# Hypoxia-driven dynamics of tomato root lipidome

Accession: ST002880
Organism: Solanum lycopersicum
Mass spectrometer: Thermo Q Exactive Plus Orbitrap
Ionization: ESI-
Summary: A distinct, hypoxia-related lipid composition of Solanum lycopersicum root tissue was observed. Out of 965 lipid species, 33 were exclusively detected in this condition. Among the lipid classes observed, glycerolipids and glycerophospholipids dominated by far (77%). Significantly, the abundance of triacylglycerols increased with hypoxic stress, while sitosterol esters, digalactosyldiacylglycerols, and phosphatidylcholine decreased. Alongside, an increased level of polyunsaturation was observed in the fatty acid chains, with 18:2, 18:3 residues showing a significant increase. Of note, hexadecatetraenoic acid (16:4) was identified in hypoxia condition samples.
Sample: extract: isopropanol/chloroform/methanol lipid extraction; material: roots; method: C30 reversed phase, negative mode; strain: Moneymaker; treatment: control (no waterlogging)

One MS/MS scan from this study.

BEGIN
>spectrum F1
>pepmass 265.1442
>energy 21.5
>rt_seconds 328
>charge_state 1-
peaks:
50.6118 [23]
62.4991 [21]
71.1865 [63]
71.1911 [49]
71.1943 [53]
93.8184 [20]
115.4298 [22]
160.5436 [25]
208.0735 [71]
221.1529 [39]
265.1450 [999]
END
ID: Ion formula probably C15H21O4-.
